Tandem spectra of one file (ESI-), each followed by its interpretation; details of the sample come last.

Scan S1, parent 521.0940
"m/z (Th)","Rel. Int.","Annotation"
"284.9678","16",""
"299.9912","13",""
"312.9630","29",""
"327.9863","54",""
"328.9926","6",""
"343.0096","100",""
"344.0147","5",""
"358.0332","8",""
"506.0706","25","C22H18O14-•"
"521.0937","87","precursor"
Assignment: Tentatively COc1c(OC)c2oc(=O)c3cc(OC4OC(CO)C(O)C(O)C4O)c(OC)c4oc(=O)c(c1O)c2c43 or a related isomer (C23H22O14, [M-H]-). Class: Tannins. Energy setting: 27.5.

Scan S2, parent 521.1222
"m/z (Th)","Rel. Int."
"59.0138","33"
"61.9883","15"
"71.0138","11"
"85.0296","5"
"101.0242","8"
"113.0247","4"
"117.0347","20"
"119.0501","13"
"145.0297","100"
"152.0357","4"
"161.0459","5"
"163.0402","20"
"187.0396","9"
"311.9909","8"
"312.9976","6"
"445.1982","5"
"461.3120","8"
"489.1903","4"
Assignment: By mass alone: 119.0501 C8H7O-, 101.0242 C4H5O3-, 85.0296 C4H5O2-, 71.0138 C3H3O2-, 59.0138 C2H3O2-. Energy setting: 27.5.

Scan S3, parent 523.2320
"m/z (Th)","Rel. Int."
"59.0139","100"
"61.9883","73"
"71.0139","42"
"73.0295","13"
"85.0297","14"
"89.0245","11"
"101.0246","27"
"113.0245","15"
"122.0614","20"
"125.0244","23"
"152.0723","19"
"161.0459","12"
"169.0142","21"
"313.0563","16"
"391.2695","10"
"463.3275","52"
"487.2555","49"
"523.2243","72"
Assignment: Mass differences fit HCl to 487.2555. By mass alone: 161.0459 C6H9O5-, 152.0723 C8H10NO2-, 125.0244 C6H5O3-, 122.0614 C7H8NO-, 113.0245 C5H5O3-, 101.0246 C4H5O3-, 89.0245 C3H5O3-, 85.0297 C4H5O2-, 73.0295 C3H5O2-, 71.0139 C3H3O2-, 59.0139 C2H3O2-. Energy setting: 27.5.

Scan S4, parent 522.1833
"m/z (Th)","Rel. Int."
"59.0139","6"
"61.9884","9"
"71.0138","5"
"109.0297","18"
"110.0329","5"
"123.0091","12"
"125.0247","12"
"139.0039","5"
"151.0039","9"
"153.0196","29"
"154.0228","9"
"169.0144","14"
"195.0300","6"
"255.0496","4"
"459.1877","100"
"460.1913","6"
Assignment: By mass alone: 125.0247 C6H5O3-, 109.0297 C6H5O2-, 71.0138 C3H3O2-, 59.0139 C2H3O2-. Energy setting: 27.5.

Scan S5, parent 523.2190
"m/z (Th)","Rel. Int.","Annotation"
"59.0132","23","C2H3O2-"
"71.0139","17","C3H3O2-"
"85.0296","7","C4H5O2-"
"89.0246","7","C3H5O3-"
"101.0246","13","C4H5O3-"
"109.0297","5","C6H5O2-"
"113.0247","6","C5H5O3-"
"121.0297","9","C7H5O2-"
"122.0375","13","C7H6O2-•"
"147.0453","7","C9H7O2-"
"165.0558","25","C9H9O3-"
"179.0712","7","C10H11O3-"
"343.1556","4","C20H23O5- loss of C6H12O6"
"346.1417","9",""
"361.1658","92","C20H25O6- loss of C6H10O5"
"362.1695","7",""
"523.2202","100","precursor"
Assignment: Tentatively Secoisolariciresinol monoglucoside, COc1cc(CC(CO)C(COC2OC(CO)C(O)C(O)C2O)Cc2ccc(O)c(OC)c2)ccc1O or a related isomer (C26H36O11, [M-H]-). Class: Lignan glycosides. Energy setting: 27.5.
Candidates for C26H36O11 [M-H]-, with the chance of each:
  Secoisolariciresinol monoglucoside, COc1cc(CC(CO)C(COC2OC(CO)C(O)C(O)C2O)Cc2ccc(O)c(OC)c2)ccc1O: 57%
  something else: 43%

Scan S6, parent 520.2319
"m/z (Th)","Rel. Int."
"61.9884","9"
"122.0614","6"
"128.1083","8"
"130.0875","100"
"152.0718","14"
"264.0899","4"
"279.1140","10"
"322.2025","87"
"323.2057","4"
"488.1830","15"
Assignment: By mass alone: 152.0718 C8H10NO2-, 130.0875 C6H12NO2-, 128.1083 C7H14NO-, 122.0614 C7H8NO-. Energy setting: 27.5.

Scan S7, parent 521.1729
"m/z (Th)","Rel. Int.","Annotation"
"59.0138","5","C2H3O2-"
"75.0088","24","C2H3O3-"
"85.0296","5","C4H5O2-"
"143.0349","5","C6H7O4-"
"161.0457","8","C6H9O5-"
"179.0563","100","C6H11O6-"
Assignment: Ion formula probably C18H33O17-. Energy setting: 27.5.

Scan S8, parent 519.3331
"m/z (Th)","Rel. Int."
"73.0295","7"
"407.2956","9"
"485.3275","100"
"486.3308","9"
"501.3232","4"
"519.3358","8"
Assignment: Ion C30H47O7-, likely [M-H]- of C30H48O7; structure open. Energy setting: 27.5.

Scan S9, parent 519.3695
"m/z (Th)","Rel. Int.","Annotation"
"59.0139","100","C2H3O2-"
Assignment: Ion formula probably C31H51O6-. Energy setting: 27.5.

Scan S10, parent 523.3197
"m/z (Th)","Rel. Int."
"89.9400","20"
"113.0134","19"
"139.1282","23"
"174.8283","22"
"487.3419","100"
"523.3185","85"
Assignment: Ion C30H48ClO5-, likely [M+Cl]- of C30H48O5; structure open. Energy setting: 27.5.

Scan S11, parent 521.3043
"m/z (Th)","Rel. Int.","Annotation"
"169.1938","5",""
"184.8215","7",""
"219.1613","6","C11H23O4-"
"485.3277","100","C30H45O5- loss of HCl"
"486.3314","9",""
"516.5170","6",""
"521.3035","11","precursor"
Assignment: Ion formula probably C30H46ClO5-. Energy setting: 27.5.
Candidates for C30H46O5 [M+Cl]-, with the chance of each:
  actinidic acid, C=C1CCC2(C(=O)O)CCC3(C)C(=CCC4C5(C)CC(O)C(O)C(C)(CO)C5CCC43C)C2C1C: 20%
  something else: 80%

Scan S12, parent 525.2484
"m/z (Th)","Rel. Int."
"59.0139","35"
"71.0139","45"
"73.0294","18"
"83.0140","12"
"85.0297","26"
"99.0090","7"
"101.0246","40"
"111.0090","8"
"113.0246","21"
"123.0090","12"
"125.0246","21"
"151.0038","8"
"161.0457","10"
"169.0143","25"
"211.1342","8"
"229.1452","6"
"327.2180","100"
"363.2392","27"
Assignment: Ranked ion formulas (unconfirmed): C30H37O8- 0.28; C23H42O11P- 0.19. By mass alone: 161.0457 C6H9O5-, 125.0246 C6H5O3-, 113.0246 C5H5O3-, 111.0090 C5H3O3-, 101.0246 C4H5O3-, 99.0090 C4H3O3-, 85.0297 C4H5O2-, 83.0140 C4H3O2-, 73.0294 C3H5O2-, 71.0139 C3H3O2-, 59.0139 C2H3O2-. Energy setting: 27.5.

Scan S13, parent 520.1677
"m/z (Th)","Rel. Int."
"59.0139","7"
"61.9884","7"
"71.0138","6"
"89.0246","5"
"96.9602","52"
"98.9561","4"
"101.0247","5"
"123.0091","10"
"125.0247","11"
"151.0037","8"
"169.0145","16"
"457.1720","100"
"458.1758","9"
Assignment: By mass alone: 125.0247 C6H5O3-, 89.0246 C3H5O3-, 71.0138 C3H3O2-, 59.0139 C2H3O2-. Energy setting: 27.5.

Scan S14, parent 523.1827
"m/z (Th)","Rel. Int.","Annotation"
"55.0188","9","C3H3O-"
"59.0138","49","C2H3O2-"
"71.0139","100","C3H3O2-"
"73.0295","33","C3H5O2-"
"83.0140","15","C4H3O2-"
"85.0296","43","C4H5O2-"
"89.0245","24","C3H5O3-"
"95.0140","9","C5H3O2-"
"99.0089","12","C4H3O3-"
"101.0245","82","C4H5O3-"
"113.0246","41","C5H5O3-"
"119.0351","9","C4H7O4-"
"123.0090","13",""
"125.0246","22","C6H5O3-"
"151.0038","10",""
"161.0457","53","C6H9O5-"
"169.0144","21","C7H5O5-"
"361.1293","32","C19H21O7- loss of C6H10O5"
Assignment: Ion formula probably C25H31O12-. Energy setting: 27.5.

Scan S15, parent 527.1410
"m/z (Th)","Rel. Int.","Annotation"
"107.0140","7",""
"123.0089","9",""
"125.0246","42","C6H5O3-"
"139.0040","4",""
"150.0324","13","C8H6O3-•"
"151.0040","7",""
"151.0404","3","C8H7O3-"
"165.0558","14","C9H9O3-"
"168.0069","3",""
"169.0145","59","C7H5O5-"
"313.0567","19","C13H13O9-"
"527.1408","100","precursor"
Assignment: Tentatively COc1cc(C(O)C(CO)OC2OC(COC(=O)c3cc(O)c(O)c(O)c3)C(O)C(O)C2O)ccc1O or a related isomer (C23H28O14, [M-H]-). Energy setting: 27.5.

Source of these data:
Study organism: Punica granatum
Mass spectrometer: Q Exactive
Dataset: Reference metabolome of Punica granatum, several tissues, redundant spectra removed
